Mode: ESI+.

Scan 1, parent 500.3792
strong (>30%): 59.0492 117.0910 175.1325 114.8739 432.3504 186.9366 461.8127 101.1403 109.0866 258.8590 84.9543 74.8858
Ion formula probably C24H54NO9+. This scan alone may not settle the call. RT = 2.0 min CE 23.

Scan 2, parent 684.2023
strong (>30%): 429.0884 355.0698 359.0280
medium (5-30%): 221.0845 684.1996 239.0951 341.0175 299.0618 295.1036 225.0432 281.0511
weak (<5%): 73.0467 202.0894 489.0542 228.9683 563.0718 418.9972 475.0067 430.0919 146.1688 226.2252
Likely siloxane background ion. RT = 2.0 min CE 23.

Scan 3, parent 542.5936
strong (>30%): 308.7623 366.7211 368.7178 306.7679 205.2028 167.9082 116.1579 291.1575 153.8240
Likely inorganic or metal-containing ion. RT = 2.0 min CE 23.

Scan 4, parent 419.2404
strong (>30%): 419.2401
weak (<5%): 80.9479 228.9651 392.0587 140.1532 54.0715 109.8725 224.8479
Ion formula probably C22H36NaO6+. This ion alone may not settle the call. RT = 2.0 min CE 23.

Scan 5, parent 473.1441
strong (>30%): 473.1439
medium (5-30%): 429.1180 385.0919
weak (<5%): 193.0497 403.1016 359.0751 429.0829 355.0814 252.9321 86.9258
Tentatively O=C1OCCOCCOC(=O)c2cccc(c2)C(=O)OCCOCCOC(=O)c2cccc1c2 or a related isomer (C24H24O10, [M+H]+). RT = 1.9 min CE 23.
Possible structures for C24H24O10 [M+H]+ (probability): O=C1OCCOCCOC(=O)c2ccc(cc2)C(=O)OCCOCCOC(=O)c2ccc1cc2: 30%; O=C1OCCOCCOC(=O)c2cccc(c2)C(=O)OCCOCCOC(=O)c2cccc1c2: 26%; O=C1OCCOCCOC(=O)c2ccccc2C(=O)OCCOCCOC(=O)c2ccccc21: 5%; none of these: 39%

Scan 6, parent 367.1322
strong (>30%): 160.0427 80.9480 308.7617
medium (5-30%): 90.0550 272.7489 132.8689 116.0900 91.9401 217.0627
Ion formula C17H23N2O5S+; adduct and structure open. This scan alone may not settle the call. Much of the strong signal is not assigned to this ion. RT = 2.0 min CE 23.

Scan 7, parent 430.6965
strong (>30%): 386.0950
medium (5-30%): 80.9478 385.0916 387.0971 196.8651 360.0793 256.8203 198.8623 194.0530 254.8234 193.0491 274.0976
Likely inorganic or metal-containing ion. This scan alone may not settle the call. The spectrum may be mixed. RT = 1.9 min CE 23.

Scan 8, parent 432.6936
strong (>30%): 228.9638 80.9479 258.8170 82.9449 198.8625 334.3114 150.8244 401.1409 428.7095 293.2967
Likely inorganic or metal-containing ion. RT = 2.0 min CE 23.

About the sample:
Sample origin: Homo sapiens
Mass spectrometer: Thermo Orbitrap Exploris 240
Sample: treatment: HCMV infection (TB40/E-GFP); strain: HFF-hTERT fibroblasts; time: 24 hours post infection; material: cultured fibroblast cells; sample source: Primary human fibroblast cells (HFF); chromatography: Reversed phase; Phenomenex Kinetex C18 (100 x 2.1mm,2.6um)
Project: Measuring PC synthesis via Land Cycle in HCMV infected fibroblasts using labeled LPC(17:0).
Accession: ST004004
